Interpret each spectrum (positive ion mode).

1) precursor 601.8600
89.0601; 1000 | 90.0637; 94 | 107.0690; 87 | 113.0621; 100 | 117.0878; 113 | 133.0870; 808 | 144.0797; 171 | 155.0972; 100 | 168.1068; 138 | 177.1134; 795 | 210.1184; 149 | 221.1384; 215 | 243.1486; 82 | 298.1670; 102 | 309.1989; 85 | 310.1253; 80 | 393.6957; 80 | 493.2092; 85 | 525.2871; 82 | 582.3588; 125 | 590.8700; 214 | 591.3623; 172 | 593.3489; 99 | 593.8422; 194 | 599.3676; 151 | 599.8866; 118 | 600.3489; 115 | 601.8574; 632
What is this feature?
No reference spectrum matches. No confident formula. By mass alone: 133.0870 C6H13O3+, 89.0601 C4H9O2+. Often a marker: 133.0870 (polyethylene glycol unit), 89.0601 (polyethylene glycol unit); isomers are possible. tR 3.7 min.

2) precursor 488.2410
89.0588; 36 | 126.0906; 39 | 156.1009; 31 | 162.0900; 33 | 168.0643; 32 | 180.1004; 35 | 192.1077; 30 | 214.1084; 37 | 226.1109; 44 | 240.1245; 36 | 281.1318; 35 | 284.1267; 32 | 285.1203; 32 | 290.1307; 30 | 301.1637; 34 | 310.1132; 32 | 317.1436; 73 | 327.1369; 107 "C18H19N2O4+" | 345.1451; 1000 "C18H21N2O5+" | 346.1455; 262 | 347.1369; 64 | 349.1439; 53 "C22H21O4+" | 410.2153; 30 | 468.2120; 37 | 474.3593; 67 | 485.2286; 35 | 486.2135; 44 | 488.2398; 314 "C25H34N3O7+ (precursor)"
Which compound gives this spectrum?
Composition C25H34N3O7+; not identified further. A better scan would help confirm this. (p = 0.93). tR 3.7 min.

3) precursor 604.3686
80.0558; 80 | 87.0435; 98 "C4H7O2+" | 89.0608; 863 "C4H9O2+" | 124.0811; 74 | 131.0764; 84 | 133.0864; 1000 "C6H13O3+" | 135.1005; 100 | 146.0927; 77 | 155.0988; 277 | 161.1167; 74 | 175.0972; 124 "C8H15O4+" | 177.1142; 817 | 199.1253; 254 | 217.1133; 77 | 221.1406; 389 "C10H21O5+" | 243.1516; 135 | 246.1367; 85 | 287.1783; 95 | 301.1536; 74 | 315.1339; 84 | 460.2936; 63 "C23H42NO8+" | 467.2363; 69 | 568.0777; 64 | 593.3343; 130 | 593.8445; 127 | 601.3013; 121 | 601.8711; 138 | 602.3647; 90
What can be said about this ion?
Ion formula probably C30H54NO11+. A better scan would help confirm this. (p = 0.85). tR 3.7 min.

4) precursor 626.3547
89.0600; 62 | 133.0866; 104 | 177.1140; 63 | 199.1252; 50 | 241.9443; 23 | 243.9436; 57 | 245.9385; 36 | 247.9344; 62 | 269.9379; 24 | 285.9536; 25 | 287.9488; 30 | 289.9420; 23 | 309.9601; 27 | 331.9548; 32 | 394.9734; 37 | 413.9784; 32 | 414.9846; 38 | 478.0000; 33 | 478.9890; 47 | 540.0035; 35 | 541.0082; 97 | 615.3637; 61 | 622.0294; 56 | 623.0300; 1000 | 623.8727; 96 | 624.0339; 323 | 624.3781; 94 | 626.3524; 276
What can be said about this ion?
Ion formula probably C30H53NNaO11+. Another ion of the same compound would help confirm this. Some main peaks are unassigned, so the spectrum may be mixed. tR 3.7 min.

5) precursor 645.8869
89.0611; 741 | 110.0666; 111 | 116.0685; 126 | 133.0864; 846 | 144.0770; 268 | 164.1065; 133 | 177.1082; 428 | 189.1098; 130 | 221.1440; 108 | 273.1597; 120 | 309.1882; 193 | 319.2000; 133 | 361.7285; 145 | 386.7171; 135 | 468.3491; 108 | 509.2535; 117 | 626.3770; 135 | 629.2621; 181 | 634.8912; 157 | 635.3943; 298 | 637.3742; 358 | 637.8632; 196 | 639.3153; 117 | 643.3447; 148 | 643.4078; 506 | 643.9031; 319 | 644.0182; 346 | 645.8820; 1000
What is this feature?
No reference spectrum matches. No confident formula. By mass alone: 144.0770 C5H10N3O2+, 89.0611 C4H9O2+. Often a marker: 89.0611 (polyethylene glycol unit); isomers are possible. tR 3.7 min.

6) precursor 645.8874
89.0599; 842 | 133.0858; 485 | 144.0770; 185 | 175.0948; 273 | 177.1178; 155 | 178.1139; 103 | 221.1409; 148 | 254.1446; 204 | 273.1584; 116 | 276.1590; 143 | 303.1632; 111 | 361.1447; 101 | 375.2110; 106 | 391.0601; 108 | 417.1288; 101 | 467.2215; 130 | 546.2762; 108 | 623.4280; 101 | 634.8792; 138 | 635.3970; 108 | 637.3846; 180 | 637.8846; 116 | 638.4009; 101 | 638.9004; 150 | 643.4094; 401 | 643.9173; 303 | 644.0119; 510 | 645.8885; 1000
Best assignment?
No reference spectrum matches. No confident formula. By mass alone: 144.0770 C5H10N3O2+, 89.0599 C4H9O2+. Often a marker: 89.0599 (polyethylene glycol unit); isomers are possible. tR 3.7 min.

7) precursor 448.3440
81.0718; 29 | 89.0604; 42 | 128.0732; 43 | 133.0884; 92 | 144.0776; 37 | 161.1326; 34 | 166.0879; 30 | 174.0721; 31 | 195.1266; 25 | 199.1227; 24 | 204.7659; 25 | 221.1163; 26 | 221.1395; 43 | 233.1331; 24 | 255.2108; 93 "C19H27+" | 257.2165; 30 | 263.1614; 26 | 273.2202; 59 | 283.1732; 28 | 410.2531; 25 | 412.3207; 31 | 428.3045; 48 | 430.2769; 50 | 430.3325; 1000 "C27H44NO3+ loss of H2O" | 431.1511; 25 | 431.3383; 197 | 432.3412; 78 | 448.3449; 695 "C27H46NO4+ (precursor)"
Annotation?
Ion formula probably C27H46NO4+. Likely class: Steroids and steroid derivatives. (p = 0.83). tR 3.7 min.

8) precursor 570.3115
133.1018; 56 "C10H13+" | 161.1320; 134 | 162.1351; 33 | 165.0931; 69 | 196.1395; 27 | 255.2102; 121 "C19H27+" | 353.1810; 210 "C19H29O4S+" | 354.1824; 33 | 365.2859; 49 "C26H37O+" | 394.3060; 81 | 395.2945; 33 "C27H39O2+" | 412.3220; 273 "C27H42NO2+" | 413.3200; 70 | 414.3336; 27 | 430.3319; 57 "C27H44NO3+" | 454.3298; 62 "C26H46O6+•" | 463.2518; 96 "C26H39O5S+" | 472.3431; 39 "C29H46NO4+ loss of H2O4S" | 490.3594; 46 | 492.2782; 71 "C27H42NO5S+ loss of C2H6O3" | 510.2878; 404 "C27H44NO6S+ loss of C2H4O2" | 511.2760; 54 "C27H43O7S+ loss of C2H5NO" | 511.2940; 60 | 512.2924; 41 | 552.2980; 63 "C29H46NO7S+ loss of H2O" | 567.3323; 44 | 568.3215; 55 | 570.3126; 1000 "C29H48NO8S+ (precursor)"
Which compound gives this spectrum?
C29H48NO8S+; most likely C29H47NO8S as [M+H]+. No structure assigned. Likely class: Steroids and steroid derivatives. (p = 0.90). tR 3.8 min.

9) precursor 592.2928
126.0936; 30 | 152.0707; 21 | 166.0867; 159 "C9H12NO2+" | 178.0867; 20 | 180.1036; 57 "C10H14NO2+" | 211.1213; 23 | 212.1304; 26 | 213.1388; 28 | 225.1421; 31 | 255.2102; 26 | 271.1459; 24 | 272.1492; 30 | 285.1597; 123 "C14H23NO5+•" | 286.1626; 22 | 303.1713; 25 | 343.1654; 134 | 344.1724; 147 "C16H26NO7+" | 345.1815; 1000 "C16H27NO7+•" | 346.1845; 129 | 470.2654; 951 | 471.2702; 182 | 514.2681; 27 | 532.2703; 70 "C27H43NNaO6S+ loss of C2H4O2" | 533.2704; 23 | 592.2928; 138 "C29H47NNaO8S+ (precursor)"
Which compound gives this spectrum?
C29H47NNaO8S+; most likely C29H47NO8S as [M+Na]+. No structure assigned. Likely class: Steroids and steroid derivatives. Another ion of the same compound would help confirm this. (p = 0.90). tR 3.8 min.

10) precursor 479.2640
89.0600; 482 "C4H9O2+" | 99.0445; 231 "C5H7O2+" | 121.0996; 104 | 133.0864; 316 "C6H13O3+" | 146.0973; 90 | 166.0919; 92 | 175.0935; 90 | 183.1172; 94 "C14H15+" | 188.1088; 108 | 197.1359; 137 | 241.1247; 155 "C16H17O2+" | 243.1499; 101 | 247.1698; 94 "C16H23O2+" | 303.1744; 104 | 327.1943; 103 | 349.1733; 92 | 365.2077; 156 | 383.2263; 108 | 407.2197; 162 | 408.2386; 113 | 425.2313; 268 "C26H33O5+ loss of 3 H2O" | 433.2688; 136 | 443.2401; 181 | 461.2563; 1000 "C26H37O7+ loss of H2O" | 462.2576; 240 | 476.2650; 141 | 477.2538; 158 | 479.2631; 790 "C26H39O8+ (precursor)"
What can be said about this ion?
Ion formula probably C26H39O8+. (p = 0.59). tR 3.8 min.

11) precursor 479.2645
89.0598; 185 "C4H9O2+" | 99.0438; 108 "C5H7O2+" | 124.0849; 84 | 133.0854; 165 "C6H13O3+" | 139.0748; 84 | 155.0983; 135 | 159.1181; 128 "C12H15+" | 177.1144; 258 | 183.1173; 158 "C14H15+" | 201.1251; 97 | 221.1256; 132 | 223.1078; 108 | 225.1280; 90 "C16H17O+" | 229.1599; 95 "C16H21O+" | 247.1689; 178 "C16H23O2+" | 253.0804; 96 | 265.1808; 99 "C16H25O3+" | 347.2065; 99 "C17H31O7+" | 379.2284; 107 "C25H31O3+" | 397.2384; 141 "C25H33O4+ loss of CH6O4" | 407.2231; 150 "C26H31O4+ loss of H8O4" | 419.2434; 89 "C24H35O6+ loss of C2H4O2" | 425.2333; 240 "C26H33O5+ loss of 3 H2O" | 433.2606; 138 "C25H37O6+ loss of CH2O2" | 443.2424; 289 "C26H35O6+ loss of 2 H2O" | 461.2559; 847 "C26H37O7+ loss of H2O" | 462.2544; 458 | 479.2633; 1000 "C26H39O8+ (precursor)"
Identity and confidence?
C26H39O8+; most likely C26H38O8 as [M+H]+. No structure assigned. (p = 0.83). tR 3.8 min.

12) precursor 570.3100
161.0966; 16 "C11H13O+" | 161.1331; 76 "C12H17+" | 162.1337; 20 | 179.1084; 18 "C11H15O2+" | 215.1810; 20 "C16H23+" | 255.2093; 55 | 353.1771; 61 | 354.1838; 30 | 394.3091; 48 "C24H42O4+•" | 395.3244; 25 | 412.3215; 200 "C27H42NO2+" | 413.3232; 63 | 430.3279; 49 | 431.3332; 29 | 454.3380; 18 "C26H48NO3S+" | 455.3341; 19 | 463.2522; 51 "C26H39O5S+" | 464.2505; 27 "C25H38NO5S+" | 472.3430; 38 "C29H46NO4+ loss of H2O4S" | 473.3517; 28 | 490.3508; 16 | 492.2766; 52 | 510.2887; 365 "C27H44NO6S+ loss of C2H4O2" | 511.2922; 116 | 512.2906; 19 | 552.3038; 48 "C29H46NO7S+ loss of H2O" | 553.3091; 21 | 570.3107; 1000 "C29H48NO8S+ (precursor)"
Which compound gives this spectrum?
C29H48NO8S+; most likely C29H47NO8S as [M+H]+. No structure assigned. Likely class: Steroids and steroid derivatives. A better scan would help confirm this. (p = 0.84). tR 3.8 min.

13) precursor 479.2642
89.0627; 84 | 99.0446; 123 "C5H7O2+" | 133.0862; 230 "C6H13O3+" | 146.0956; 76 | 157.1029; 77 "C12H13+" | 183.1197; 94 | 189.1314; 77 | 193.0996; 75 | 195.1226; 77 "C8H19O5+" | 207.1425; 96 | 227.1432; 110 "C16H19O+" | 243.1415; 78 | 247.1698; 212 "C16H23O2+" | 265.1834; 97 | 295.1684; 74 | 297.1494; 87 | 301.1812; 69 "C19H25O3+" | 309.1859; 92 | 379.2328; 96 "C18H35O8+" | 403.2158; 74 "C23H31O6+ loss of C3H8O2" | 407.2240; 93 "C26H31O4+ loss of H8O4" | 425.2307; 279 | 433.2632; 93 | 443.2488; 150 | 461.2540; 1000 "C26H37O7+ loss of H2O" | 462.2614; 290 "C26H38O7+•" | 477.2546; 72 | 479.2662; 695 "C26H39O8+ (precursor)"
Identity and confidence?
Ion formula probably C26H39O8+. (p = 0.59). tR 3.8 min.

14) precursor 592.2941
126.0926; 42 "C7H12NO+" | 166.0885; 129 | 178.0886; 25 | 180.1026; 54 "C10H14NO2+" | 211.1222; 21 | 212.1298; 31 | 213.1384; 30 | 225.1360; 25 | 271.1471; 36 | 272.1499; 37 | 285.1613; 133 | 286.1648; 26 | 303.1732; 39 | 327.1694; 24 | 343.1654; 145 | 344.1735; 207 | 345.1819; 945 | 346.1862; 156 | 466.2399; 50 | 470.2652; 1000 | 471.2705; 172 | 532.2661; 29 | 533.2714; 21 | 592.2925; 104 "C29H47NNaO8S+ (precursor)"
Identity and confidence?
C29H47NNaO8S+; most likely C29H47NO8S as [M+Na]+. No structure assigned. Another ion of the same compound would help confirm this. (p = 0.79). tR 3.8 min.

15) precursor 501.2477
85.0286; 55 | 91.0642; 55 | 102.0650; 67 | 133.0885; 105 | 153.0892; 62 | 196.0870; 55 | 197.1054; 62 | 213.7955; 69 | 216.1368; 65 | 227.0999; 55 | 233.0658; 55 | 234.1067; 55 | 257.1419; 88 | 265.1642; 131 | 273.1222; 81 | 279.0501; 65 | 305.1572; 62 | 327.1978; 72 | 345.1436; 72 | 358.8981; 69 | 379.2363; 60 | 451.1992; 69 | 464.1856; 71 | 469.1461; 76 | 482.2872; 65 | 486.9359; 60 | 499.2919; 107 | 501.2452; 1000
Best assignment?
Ion formula probably C26H38NaO8+. Another ion of the same compound would help confirm this. tR 3.8 min.

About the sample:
Sample origin: Homo sapiens
MS platform: maXis
Study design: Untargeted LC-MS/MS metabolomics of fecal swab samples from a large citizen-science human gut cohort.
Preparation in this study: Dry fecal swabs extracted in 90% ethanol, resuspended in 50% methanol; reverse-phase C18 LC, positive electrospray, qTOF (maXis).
Clinical group: unhealthy (not otherwise specified)
Material: feces
Extract: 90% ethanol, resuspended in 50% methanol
Project: AmericanGut3K dataset
